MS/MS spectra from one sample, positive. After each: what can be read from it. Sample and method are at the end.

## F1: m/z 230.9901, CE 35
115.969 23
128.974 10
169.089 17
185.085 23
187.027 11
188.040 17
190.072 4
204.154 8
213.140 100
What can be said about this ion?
Tentative composition C6H8KO7+. Another ion of the same compound would help confirm this. Much of the strong signal is not assigned to this ion. Retention time: 8.3 min.

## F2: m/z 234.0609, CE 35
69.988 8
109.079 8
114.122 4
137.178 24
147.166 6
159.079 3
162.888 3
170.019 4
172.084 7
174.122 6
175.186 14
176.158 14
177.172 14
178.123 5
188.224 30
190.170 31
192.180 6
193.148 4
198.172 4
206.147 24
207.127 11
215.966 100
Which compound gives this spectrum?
Tentative composition C8H12NO7+. Another ion of the same compound would help confirm this. Much of the strong signal is not assigned to this ion. Retention time: 8.3 min.

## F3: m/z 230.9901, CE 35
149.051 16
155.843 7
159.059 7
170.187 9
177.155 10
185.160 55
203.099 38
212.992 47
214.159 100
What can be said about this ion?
Tentative composition C6H8KO7+. Another ion of the same compound would help confirm this. Much of the strong signal is not assigned to this ion. Retention time: 8.4 min.

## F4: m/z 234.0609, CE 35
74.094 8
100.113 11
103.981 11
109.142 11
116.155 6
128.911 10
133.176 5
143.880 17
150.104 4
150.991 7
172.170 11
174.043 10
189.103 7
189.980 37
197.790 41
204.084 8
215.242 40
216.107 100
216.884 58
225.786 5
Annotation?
Tentative composition C8H12NO7+. Another ion of the same compound would help confirm this. Much of the strong signal is not assigned to this ion. Retention time: 8.4 min.

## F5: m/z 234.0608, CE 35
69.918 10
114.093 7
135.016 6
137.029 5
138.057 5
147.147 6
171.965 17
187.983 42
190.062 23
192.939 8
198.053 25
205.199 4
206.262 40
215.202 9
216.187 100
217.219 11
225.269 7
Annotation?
Tentative composition C8H12NO7+. Another ion of the same compound would help confirm this. Much of the strong signal is not assigned to this ion. Retention time: 8.4 min.

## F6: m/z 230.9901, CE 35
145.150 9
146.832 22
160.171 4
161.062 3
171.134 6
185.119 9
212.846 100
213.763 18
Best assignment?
Likely inorganic or metal-containing ion. Retention time: 8.5 min.

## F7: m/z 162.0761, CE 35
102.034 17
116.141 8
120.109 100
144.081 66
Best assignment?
Tentative composition C6H12NO4+. A better scan would help confirm this. Much of the strong signal is not assigned to this ion. Retention time: 9.0 min.

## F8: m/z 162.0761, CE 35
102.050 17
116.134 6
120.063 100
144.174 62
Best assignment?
Tentative composition C6H12NO4+. Much of the strong signal is not assigned to this ion. Retention time: 9.0 min.

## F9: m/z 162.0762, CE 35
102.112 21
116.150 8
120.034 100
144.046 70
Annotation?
Tentative composition C6H12NO4+. A better scan would help confirm this. Much of the strong signal is not assigned to this ion. Retention time: 9.0 min.

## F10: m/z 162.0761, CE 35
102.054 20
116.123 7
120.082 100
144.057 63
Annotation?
Tentative composition C6H12NO4+. A better scan would help confirm this. Much of the strong signal is not assigned to this ion. Retention time: 9.1 min.

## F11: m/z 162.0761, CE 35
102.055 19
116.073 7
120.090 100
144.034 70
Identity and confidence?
Neutral losses: C2H4O2 to 102.055. Tentative composition C6H12NO4+. A better scan would help confirm this. Much of the strong signal is not assigned to this ion. Retention time: 9.1 min.

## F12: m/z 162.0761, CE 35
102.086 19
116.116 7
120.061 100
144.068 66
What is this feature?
Tentative composition C6H12NO4+. Much of the strong signal is not assigned to this ion. Retention time: 9.2 min.

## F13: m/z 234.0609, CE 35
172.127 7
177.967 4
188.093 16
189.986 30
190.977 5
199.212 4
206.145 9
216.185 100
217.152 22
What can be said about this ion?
Tentative composition C8H12NO7+. Another ion of the same compound would help confirm this. Much of the strong signal is not assigned to this ion. Retention time: 10.0 min.

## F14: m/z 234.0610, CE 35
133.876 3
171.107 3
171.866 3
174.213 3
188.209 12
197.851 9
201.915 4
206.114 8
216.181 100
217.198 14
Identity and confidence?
Tentative composition C8H12NO7+. Another ion of the same compound would help confirm this. Much of the strong signal is not assigned to this ion. Retention time: 10.1 min.

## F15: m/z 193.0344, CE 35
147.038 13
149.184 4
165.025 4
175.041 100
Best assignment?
Composition C6H9O7+; not identified further. A better scan would help confirm this. Much of the strong signal is not assigned to this ion. Retention time: 10.1 min.

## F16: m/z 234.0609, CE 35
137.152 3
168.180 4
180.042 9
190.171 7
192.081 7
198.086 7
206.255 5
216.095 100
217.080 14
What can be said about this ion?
Tentative composition C8H12NO7+. Another ion of the same compound would help confirm this. Much of the strong signal is not assigned to this ion. Retention time: 10.1 min.

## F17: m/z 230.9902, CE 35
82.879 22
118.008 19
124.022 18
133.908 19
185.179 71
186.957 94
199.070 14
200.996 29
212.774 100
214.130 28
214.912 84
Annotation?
Tentative composition C6H8KO7+. Another ion of the same compound would help confirm this. Much of the strong signal is not assigned to this ion. Retention time: 10.1 min.

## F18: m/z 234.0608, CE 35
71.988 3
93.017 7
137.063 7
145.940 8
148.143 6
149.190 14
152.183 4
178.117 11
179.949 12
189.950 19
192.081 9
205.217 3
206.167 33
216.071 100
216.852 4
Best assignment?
Tentative composition C8H12NO7+. Another ion of the same compound would help confirm this. Much of the strong signal is not assigned to this ion. Retention time: 10.1 min.

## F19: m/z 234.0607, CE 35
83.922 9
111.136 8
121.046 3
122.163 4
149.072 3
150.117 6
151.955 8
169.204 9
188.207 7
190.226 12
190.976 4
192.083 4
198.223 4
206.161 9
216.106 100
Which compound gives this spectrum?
Tentative composition C8H12NO7+. Another ion of the same compound would help confirm this. Much of the strong signal is not assigned to this ion. Retention time: 10.2 min.

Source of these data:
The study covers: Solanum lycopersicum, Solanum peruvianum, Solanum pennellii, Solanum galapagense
Mass spectrometer: LTQ-FT (Thermo Fisher Scientific)
Sample metadata: tissue: fruit; cultivar: LA0716; organism: Solanum pennellii
Project: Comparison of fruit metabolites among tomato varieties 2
